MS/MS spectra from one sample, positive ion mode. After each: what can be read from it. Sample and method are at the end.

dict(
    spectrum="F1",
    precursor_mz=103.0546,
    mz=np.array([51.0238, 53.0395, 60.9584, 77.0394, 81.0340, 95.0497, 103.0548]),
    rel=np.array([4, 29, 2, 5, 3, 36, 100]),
    ion=["C4H3+ loss of C4H4", "C4H5+ loss of C4H2", "", "C6H5+ loss of C2H2", "", "", "C8H7+ precursor"]
)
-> Tentative composition C8H7+. This spectrum alone may not be enough to confirm it. Confidence 0.72. Collision energy 27.5.

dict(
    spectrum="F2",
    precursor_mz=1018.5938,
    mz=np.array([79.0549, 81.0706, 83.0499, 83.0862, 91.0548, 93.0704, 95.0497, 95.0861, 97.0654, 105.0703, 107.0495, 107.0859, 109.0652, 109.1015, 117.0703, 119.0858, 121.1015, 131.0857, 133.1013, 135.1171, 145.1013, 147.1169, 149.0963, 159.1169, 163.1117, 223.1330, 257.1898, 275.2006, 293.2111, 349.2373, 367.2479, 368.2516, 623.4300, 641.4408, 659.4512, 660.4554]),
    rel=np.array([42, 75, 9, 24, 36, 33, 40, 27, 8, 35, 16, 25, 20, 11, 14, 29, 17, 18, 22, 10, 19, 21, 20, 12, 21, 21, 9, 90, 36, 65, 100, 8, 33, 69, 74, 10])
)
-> Small ions: 163.1117 C11H15O+, 159.1169 C12H15+, 149.0963 C10H13O+, 147.1169 C11H15+, 145.1013 C11H13+, 135.1171 C10H15+, 133.1013 C10H13+, 131.0857 C10H11+, 121.1015 C9H13+, 119.0858 C9H11+, 117.0703 C9H9+, 109.1015 C8H13+, 109.0652 C7H9O+, 107.0859 C8H11+, 107.0495 C7H7O+, 105.0703 C8H9+, 97.0654 C6H9O+, 95.0861 C7H11+, 95.0497 C6H7O+, 93.0704 C7H9+, 91.0548 C7H7+. Often a marker: 91.0548 (benzyl or tropylium); isomers are possible. Collision energy 27.5.

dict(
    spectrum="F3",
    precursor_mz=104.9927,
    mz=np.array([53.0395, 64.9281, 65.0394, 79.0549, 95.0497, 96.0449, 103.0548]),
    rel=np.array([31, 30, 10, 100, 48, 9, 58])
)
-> Not annotated. Collision energy 27.5.

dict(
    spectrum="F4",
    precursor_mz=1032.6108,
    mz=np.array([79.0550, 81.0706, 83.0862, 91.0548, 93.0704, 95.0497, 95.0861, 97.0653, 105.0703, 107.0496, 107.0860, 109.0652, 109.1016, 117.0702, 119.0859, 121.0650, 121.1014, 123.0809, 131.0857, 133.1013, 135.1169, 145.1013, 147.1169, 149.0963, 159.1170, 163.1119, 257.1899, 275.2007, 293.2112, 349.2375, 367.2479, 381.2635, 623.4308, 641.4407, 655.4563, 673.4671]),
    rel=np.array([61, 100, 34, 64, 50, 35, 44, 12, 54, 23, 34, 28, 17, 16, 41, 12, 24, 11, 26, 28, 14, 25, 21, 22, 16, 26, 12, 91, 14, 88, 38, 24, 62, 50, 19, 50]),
    ion=["C6H7+", "C6H9+", "C6H11+", "C7H7+", "C7H9+", "C6H7O+", "C7H11+", "C6H9O+", "C8H9+", "C7H7O+", "C8H11+", "C7H9O+", "C8H13+", "C9H9+", "C9H11+", "C8H9O+", "C9H13+", "C8H11O+", "C10H11+", "C10H13+", "C10H15+", "C11H13+", "C11H15+", "C10H13O+", "C12H15+", "C11H15O+", "C18H25O+", "C18H27O2+", "C18H29O3+", "C21H33O4+", "C21H35O5+", "C22H37O5+", "", "C39H61O7+", "C40H63O7+", "C40H65O8+"]
)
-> Tentative composition C52H90NO19+. Confidence 0.69. Collision energy 27.5.

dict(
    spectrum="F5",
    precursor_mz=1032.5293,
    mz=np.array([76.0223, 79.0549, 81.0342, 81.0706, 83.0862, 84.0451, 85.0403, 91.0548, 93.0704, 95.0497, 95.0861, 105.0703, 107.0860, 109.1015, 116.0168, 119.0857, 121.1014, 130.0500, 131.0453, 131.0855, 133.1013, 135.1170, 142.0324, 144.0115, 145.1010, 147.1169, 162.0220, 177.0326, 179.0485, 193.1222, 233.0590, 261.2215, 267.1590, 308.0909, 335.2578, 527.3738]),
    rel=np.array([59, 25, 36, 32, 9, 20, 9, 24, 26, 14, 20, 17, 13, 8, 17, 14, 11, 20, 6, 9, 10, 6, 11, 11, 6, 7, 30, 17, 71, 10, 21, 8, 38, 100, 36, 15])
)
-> Small ions: 147.1169 C11H15+, 145.1010 C11H13+, 135.1170 C10H15+, 133.1013 C10H13+, 131.0855 C10H11+, 130.0500 C5H8NO3+, 121.1014 C9H13+, 119.0857 C9H11+, 109.1015 C8H13+, 107.0860 C8H11+, 105.0703 C8H9+, 95.0861 C7H11+, 95.0497 C6H7O+, 93.0704 C7H9+, 91.0548 C7H7+, 85.0403 C3H5N2O+. Often a marker: 91.0548 (benzyl or tropylium); isomers are possible. Collision energy 27.5.

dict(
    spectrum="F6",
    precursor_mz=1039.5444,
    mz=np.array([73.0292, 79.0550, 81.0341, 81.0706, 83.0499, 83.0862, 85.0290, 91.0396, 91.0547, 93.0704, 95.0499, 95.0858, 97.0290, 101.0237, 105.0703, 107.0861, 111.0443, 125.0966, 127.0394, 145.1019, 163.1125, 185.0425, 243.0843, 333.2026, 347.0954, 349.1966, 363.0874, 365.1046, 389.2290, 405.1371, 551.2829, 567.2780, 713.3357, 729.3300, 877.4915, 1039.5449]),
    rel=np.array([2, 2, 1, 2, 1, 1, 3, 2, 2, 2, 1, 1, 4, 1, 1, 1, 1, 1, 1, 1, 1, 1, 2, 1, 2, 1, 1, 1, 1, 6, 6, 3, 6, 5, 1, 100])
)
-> Neutral losses: C6H10O5 to 877.4915. Small ions: 163.1125 C11H15O+, 145.1019 C11H13+, 127.0394 C6H7O3+, 125.0966 C8H13O+, 111.0443 C6H7O2+, 107.0861 C8H11+, 105.0703 C8H9+, 101.0237 C4H5O3+, 97.0290 C5H5O2+, 95.0858 C7H11+, 93.0704 C7H9+, 91.0547 C7H7+, 91.0396 C3H7O3+, 85.0290 C4H5O2+, 81.0341 C5H5O+. Often a marker: 91.0547 (benzyl or tropylium); isomers are possible. Collision energy 27.5.

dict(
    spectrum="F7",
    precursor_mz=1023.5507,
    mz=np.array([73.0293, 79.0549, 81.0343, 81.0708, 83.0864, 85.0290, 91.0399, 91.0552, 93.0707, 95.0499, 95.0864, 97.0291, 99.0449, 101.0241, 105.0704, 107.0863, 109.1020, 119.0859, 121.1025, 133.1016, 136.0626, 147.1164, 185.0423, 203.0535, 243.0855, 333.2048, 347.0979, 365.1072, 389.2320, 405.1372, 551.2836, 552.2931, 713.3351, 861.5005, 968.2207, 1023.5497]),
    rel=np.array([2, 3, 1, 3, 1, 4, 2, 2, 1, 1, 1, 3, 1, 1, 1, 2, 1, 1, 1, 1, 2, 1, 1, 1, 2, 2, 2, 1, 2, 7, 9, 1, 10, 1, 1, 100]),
    ion=["C3H5O2+", "C6H7+", "C5H5O+", "C6H9+", "C6H11+", "C4H5O2+", "C3H7O3+", "C7H7+", "C7H9+", "C6H7O+", "C7H11+", "C5H5O2+", "C5H7O2+", "C4H5O3+", "C8H9+", "C8H11+", "C8H13+", "C9H11+", "", "C10H13+", "", "C11H15+", "C6H10NaO5+", "C6H12NaO6+", "", "C18H30NaO4+", "C14H19O10+", "", "C23H33O5+", "C15H26NaO11+", "", "", "C33H54NaO15+", "", "", "C51H84NaO19+ precursor"]
)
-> Likely formula C51H84O19 ([M+Na]+, ion C51H84NaO19+). Confidence 0.76. Collision energy 27.5.

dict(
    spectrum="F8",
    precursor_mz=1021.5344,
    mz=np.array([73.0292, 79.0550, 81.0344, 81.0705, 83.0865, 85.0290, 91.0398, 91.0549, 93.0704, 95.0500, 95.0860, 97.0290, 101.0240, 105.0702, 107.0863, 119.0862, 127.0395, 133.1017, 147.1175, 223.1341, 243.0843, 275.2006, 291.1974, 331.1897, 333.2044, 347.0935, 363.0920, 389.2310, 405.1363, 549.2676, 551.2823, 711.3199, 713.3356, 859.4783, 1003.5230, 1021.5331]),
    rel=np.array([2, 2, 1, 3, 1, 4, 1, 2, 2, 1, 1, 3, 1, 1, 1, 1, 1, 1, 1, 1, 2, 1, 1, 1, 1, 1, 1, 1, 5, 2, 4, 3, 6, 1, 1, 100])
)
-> Neutral losses: H2O to 1003.5230. Small ions: 147.1175 C11H15+, 133.1017 C10H13+, 127.0395 C6H7O3+, 119.0862 C9H11+, 105.0702 C8H9+, 101.0240 C4H5O3+, 97.0290 C5H5O2+, 95.0860 C7H11+, 93.0704 C7H9+, 85.0290 C4H5O2+. Collision energy 27.5.

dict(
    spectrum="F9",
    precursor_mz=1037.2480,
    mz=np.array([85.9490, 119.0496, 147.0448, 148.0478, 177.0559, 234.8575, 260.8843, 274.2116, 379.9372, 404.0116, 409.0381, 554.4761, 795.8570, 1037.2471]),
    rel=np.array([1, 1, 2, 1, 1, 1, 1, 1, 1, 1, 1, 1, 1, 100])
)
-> Tentative composition C51H50KO21+. Collision energy 27.5.

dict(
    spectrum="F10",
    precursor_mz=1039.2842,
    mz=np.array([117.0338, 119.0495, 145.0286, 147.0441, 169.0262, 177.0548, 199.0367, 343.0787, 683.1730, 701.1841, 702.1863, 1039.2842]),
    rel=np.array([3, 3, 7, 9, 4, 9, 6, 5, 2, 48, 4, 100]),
    ion=["C8H5O+", "C8H7O+", "C9H5O2+", "C9H7O2+", "C9H6NaO2+", "C10H9O3+", "C10H8NaO3+", "C16H16NaO7+", "C35H32NaO13+", "C35H34NaO14+", "", "C51H52NaO22+ precursor"]
)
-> Likely formula C51H52O22 ([M+Na]+, ion C51H52NaO22+). Confidence 0.75. Collision energy 27.5.

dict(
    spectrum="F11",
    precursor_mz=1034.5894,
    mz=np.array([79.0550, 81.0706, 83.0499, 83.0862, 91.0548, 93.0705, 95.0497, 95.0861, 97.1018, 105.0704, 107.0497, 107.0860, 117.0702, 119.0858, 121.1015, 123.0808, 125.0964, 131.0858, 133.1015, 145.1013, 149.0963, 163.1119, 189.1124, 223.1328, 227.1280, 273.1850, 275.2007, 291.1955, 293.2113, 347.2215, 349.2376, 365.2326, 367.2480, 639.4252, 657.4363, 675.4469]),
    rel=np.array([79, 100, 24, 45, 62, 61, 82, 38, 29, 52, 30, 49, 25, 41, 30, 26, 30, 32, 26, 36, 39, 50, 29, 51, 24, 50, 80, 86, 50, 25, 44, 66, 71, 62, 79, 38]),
    ion=["C6H7+", "C6H9+", "C5H7O+", "C6H11+", "C7H7+", "C7H9+", "C6H7O+", "C7H11+", "C7H13+", "C8H9+", "C7H7O+", "C8H11+", "C9H9+", "C9H11+", "C9H13+", "C8H11O+", "C8H13O+", "C10H11+", "C10H13+", "C11H13+", "C10H13O+", "C11H15O+", "C9H17O4+", "C13H19O3+", "C12H19O4+", "C18H25O2+", "C18H27O2+", "C18H27O3+", "C18H29O3+", "C21H31O4+", "C21H33O4+", "C21H33O5+", "C21H35O5+", "", "C39H61O8+", "C39H63O9+"]
)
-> Tentative composition C51H88NO20+. Confidence 0.59. Collision energy 27.5.

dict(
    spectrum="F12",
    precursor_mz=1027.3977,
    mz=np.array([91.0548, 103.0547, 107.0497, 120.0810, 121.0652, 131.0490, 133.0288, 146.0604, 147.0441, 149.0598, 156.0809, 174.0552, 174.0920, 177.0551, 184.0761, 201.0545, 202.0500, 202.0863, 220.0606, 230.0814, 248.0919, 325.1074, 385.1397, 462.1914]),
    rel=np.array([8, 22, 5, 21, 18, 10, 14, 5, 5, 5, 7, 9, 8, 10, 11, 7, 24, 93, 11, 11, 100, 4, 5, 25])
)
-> Small ions: 156.0809 C11H10N+, 131.0490 C9H7O+, 121.0652 C8H9O+, 120.0810 C8H10N+, 107.0497 C7H7O+, 103.0547 C8H7+, 91.0548 C7H7+. Often a marker: 120.0810 (phenylalanine immonium); isomers are possible. Collision energy 27.5.

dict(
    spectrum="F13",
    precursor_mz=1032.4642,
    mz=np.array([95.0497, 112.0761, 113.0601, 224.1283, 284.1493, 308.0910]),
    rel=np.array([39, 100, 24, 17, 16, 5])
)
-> Small ions: 113.0601 C6H9O2+, 112.0761 C6H10NO+, 95.0497 C6H7O+. Collision energy 27.5.

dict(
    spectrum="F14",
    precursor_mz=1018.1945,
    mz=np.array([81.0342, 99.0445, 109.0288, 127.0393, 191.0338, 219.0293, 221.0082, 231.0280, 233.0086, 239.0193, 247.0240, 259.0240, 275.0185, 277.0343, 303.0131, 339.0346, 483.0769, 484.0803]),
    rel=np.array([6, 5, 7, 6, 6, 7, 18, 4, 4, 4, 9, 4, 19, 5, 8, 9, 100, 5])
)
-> Small ions: 127.0393 C6H7O3+, 109.0288 C6H5O2+. Collision energy 27.5.

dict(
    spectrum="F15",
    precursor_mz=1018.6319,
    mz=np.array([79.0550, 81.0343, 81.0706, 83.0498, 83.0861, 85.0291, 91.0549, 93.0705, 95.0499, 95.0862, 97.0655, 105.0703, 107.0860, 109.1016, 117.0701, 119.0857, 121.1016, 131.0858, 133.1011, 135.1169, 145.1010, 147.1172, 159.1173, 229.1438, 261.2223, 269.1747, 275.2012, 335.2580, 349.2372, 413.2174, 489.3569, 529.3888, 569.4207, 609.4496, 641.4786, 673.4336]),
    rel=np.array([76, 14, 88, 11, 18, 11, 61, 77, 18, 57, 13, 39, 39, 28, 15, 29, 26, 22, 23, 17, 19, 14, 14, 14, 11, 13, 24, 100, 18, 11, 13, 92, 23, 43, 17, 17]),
    ion=["C6H7+", "C5H5O+", "C6H9+", "C5H7O+", "C6H11+", "C4H5O2+", "C7H7+", "C7H9+", "C6H7O+", "C7H11+", "C6H9O+", "C8H9+", "C8H11+", "C8H13+", "C9H9+", "C9H11+", "C9H13+", "C10H11+", "C10H13+", "C10H15+", "C11H13+", "C11H15+", "C12H15+", "C12H21O4+", "C18H29O+", "C15H25O4+", "C18H27O2+", "C21H35O3+", "C21H33O4+", "C21H33O8+", "C30H49O5+", "", "C36H57O5+", "", "C40H65O6+", ""]
)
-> Tentative composition C52H92NO18+. Confidence 0.67. Collision energy 27.5.

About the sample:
Source given for the study: Persicaria chinensis
Mass spectrometer: Q Exactive
Project: Reference metabolome of Persicaria chinensis, several tissues, redundant spectra removed
